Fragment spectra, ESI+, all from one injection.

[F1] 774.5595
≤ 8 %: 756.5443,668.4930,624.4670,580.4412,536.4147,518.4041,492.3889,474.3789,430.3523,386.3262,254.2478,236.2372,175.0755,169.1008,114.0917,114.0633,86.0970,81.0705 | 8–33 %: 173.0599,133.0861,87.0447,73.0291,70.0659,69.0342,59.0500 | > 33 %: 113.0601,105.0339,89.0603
Fragments with one fitting formula: 133.0861 C6H13O3+, 114.0917 C6H12NO+, 113.0601 C6H9O2+, 89.0603 C4H9O2+, 87.0447 C4H7O2+, 86.0970 C5H12N+, 73.0291 C3H5O2+, 70.0659 C4H8N+, 69.0342 C4H5O+, 59.0500 C3H7O+. tR 19.7 min.

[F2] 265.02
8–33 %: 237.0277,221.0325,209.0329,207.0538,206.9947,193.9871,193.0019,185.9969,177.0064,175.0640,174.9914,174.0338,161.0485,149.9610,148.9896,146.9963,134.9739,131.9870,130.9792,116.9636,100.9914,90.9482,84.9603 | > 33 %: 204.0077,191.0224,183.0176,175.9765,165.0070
Reads as metal adduct ion. Confidence 0.50. tR 19.6 min.

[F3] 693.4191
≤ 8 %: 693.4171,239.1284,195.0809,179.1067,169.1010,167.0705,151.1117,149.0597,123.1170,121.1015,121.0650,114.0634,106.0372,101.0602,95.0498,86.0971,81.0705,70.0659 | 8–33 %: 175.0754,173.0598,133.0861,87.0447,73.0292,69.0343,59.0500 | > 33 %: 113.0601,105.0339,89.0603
Fragments with one fitting formula: 133.0861 C6H13O3+, 113.0601 C6H9O2+, 89.0603 C4H9O2+, 87.0447 C4H7O2+, 73.0292 C3H5O2+, 69.0343 C4H5O+, 59.0500 C3H7O+. tR 19.7 min.

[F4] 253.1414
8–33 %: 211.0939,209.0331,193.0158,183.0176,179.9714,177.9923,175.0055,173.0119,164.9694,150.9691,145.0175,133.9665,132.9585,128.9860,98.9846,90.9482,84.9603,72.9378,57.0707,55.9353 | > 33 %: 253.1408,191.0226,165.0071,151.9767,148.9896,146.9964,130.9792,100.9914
Unassigned. tR 19.7 min.

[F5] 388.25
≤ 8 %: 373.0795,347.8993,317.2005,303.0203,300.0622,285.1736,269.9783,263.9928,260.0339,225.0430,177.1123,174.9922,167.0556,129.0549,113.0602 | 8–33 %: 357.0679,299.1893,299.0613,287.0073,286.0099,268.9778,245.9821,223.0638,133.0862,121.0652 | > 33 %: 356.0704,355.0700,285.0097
Reads as siloxane background ion. Confidence 0.95. tR 19.7 min.

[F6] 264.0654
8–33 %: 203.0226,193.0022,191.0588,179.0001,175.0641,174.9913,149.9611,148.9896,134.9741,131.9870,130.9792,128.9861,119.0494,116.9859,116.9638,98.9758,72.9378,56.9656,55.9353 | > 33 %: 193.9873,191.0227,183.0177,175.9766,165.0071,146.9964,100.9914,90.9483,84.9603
Likely iron adduct ion: FeC10H19NO2Na+. Confidence 0.86. tR 19.6 min.

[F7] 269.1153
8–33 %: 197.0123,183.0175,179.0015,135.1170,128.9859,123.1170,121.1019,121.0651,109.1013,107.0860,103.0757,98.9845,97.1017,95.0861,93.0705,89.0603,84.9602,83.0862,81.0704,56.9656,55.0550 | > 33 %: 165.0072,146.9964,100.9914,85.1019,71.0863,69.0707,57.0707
Fragments with one fitting formula: 135.1170 C10H15+, 123.1170 C9H15+, 121.1019 C9H13+, 121.0651 C8H9O+, 109.1013 C8H13+, 107.0860 C8H11+, 103.0757 C5H11O2+, 97.1017 C7H13+, 95.0861 C7H11+, 93.0705 C7H9+, 89.0603 C4H9O2+, 85.1019 C6H13+, 83.0862 C6H11+, 81.0704 C6H9+, 71.0863 C5H11+, 69.0707 C5H9+, 55.0550 C4H7+. tR 19.7 min.

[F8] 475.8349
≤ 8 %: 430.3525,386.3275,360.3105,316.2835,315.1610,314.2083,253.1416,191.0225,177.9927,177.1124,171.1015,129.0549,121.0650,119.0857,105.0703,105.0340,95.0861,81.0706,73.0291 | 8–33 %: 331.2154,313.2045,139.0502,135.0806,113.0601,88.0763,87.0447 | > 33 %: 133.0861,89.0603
Fragments with one fitting formula: 139.0502 C6H7N2O2+, 135.0806 C9H11O+, 133.0861 C6H13O3+, 113.0601 C6H9O2+, 105.0703 C8H9+, 89.0603 C4H9O2+, 88.0763 C4H10NO+, 87.0447 C4H7O2+, 81.0706 C6H9+. tR 19.7 min.

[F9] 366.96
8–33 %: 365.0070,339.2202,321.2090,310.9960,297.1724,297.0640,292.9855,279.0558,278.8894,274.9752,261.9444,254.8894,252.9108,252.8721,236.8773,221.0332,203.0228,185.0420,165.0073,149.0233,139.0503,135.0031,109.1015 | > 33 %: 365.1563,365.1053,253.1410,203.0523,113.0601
Fragments with one fitting formula: 139.0503 C6H7N2O2+, 113.0601 C6H9O2+, 109.1015 C8H13+. tR 19.6 min.

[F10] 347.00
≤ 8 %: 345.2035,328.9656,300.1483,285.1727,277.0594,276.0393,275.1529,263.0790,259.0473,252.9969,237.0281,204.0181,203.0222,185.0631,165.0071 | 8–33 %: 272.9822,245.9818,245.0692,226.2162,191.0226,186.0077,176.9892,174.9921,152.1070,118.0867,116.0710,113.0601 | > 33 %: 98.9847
Fragments with one fitting formula: 118.0867 C5H12NO2+, 116.0710 C5H10NO2+, 113.0601 C6H9O2+. tR 19.6 min.

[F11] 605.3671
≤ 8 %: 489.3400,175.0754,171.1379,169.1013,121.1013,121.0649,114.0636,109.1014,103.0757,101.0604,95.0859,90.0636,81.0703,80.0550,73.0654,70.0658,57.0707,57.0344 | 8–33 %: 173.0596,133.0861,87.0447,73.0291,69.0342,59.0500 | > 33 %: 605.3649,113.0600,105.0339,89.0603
Fragments with one fitting formula: 133.0861 C6H13O3+, 113.0600 C6H9O2+, 103.0757 C5H11O2+, 101.0604 C5H9O2+, 89.0603 C4H9O2+, 87.0447 C4H7O2+, 81.0703 C6H9+, 73.0291 C3H5O2+, 70.0658 C4H8N+, 69.0342 C4H5O+, 59.0500 C3H7O+. tR 19.7 min.

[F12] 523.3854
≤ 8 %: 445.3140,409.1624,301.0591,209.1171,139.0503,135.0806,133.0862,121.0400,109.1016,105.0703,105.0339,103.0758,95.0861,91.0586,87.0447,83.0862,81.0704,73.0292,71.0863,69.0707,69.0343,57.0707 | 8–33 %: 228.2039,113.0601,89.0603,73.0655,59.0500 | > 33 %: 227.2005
Fragments with one fitting formula: 139.0503 C6H7N2O2+, 113.0601 C6H9O2+, 103.0758 C5H11O2+, 89.0603 C4H9O2+, 73.0655 C4H9O+, 59.0500 C3H7O+. tR 19.7 min.

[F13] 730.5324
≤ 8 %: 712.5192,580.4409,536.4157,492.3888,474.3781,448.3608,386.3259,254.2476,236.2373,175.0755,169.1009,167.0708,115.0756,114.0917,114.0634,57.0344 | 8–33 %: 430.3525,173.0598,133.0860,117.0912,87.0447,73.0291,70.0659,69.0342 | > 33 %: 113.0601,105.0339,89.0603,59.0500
Fragments with one fitting formula: 117.0912 C6H13O2+, 114.0917 C6H12NO+, 113.0601 C6H9O2+, 89.0603 C4H9O2+, 87.0447 C4H7O2+, 73.0291 C3H5O2+, 70.0659 C4H8N+, 69.0342 C4H5O+, 59.0500 C3H7O+. tR 19.7 min.

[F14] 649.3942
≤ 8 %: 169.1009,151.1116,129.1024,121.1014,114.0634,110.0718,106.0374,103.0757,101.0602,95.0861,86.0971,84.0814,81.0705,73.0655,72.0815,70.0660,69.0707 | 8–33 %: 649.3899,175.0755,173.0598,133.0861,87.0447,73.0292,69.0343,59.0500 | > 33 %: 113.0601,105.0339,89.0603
Fragments with one fitting formula: 133.0861 C6H13O3+, 113.0601 C6H9O2+, 101.0602 C5H9O2+, 89.0603 C4H9O2+, 87.0447 C4H7O2+, 86.0971 C5H12N+, 81.0705 C6H9+, 73.0292 C3H5O2+, 70.0660 C4H8N+, 69.0343 C4H5O+, 59.0500 C3H7O+. tR 19.7 min.

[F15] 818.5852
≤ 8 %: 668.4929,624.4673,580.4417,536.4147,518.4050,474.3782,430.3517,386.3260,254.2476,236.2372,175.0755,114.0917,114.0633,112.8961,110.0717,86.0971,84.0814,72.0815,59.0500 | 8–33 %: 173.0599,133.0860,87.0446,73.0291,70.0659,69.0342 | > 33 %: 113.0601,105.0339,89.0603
Fragments with one fitting formula: 114.0917 C6H12NO+, 113.0601 C6H9O2+, 89.0603 C4H9O2+, 87.0446 C4H7O2+, 86.0971 C5H12N+, 84.0814 C5H10N+, 73.0291 C3H5O2+, 70.0659 C4H8N+, 69.0342 C4H5O+, 59.0500 C3H7O+. tR 19.6 min.

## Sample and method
Organism: Theonella swinhoei
Acquired on: Q Exactive
Study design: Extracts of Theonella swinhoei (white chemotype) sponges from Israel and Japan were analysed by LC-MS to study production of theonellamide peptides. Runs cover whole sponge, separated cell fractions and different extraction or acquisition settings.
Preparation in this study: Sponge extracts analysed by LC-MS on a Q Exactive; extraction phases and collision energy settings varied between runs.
Data set: Theonella swinhoei (white chemotype)
MassIVE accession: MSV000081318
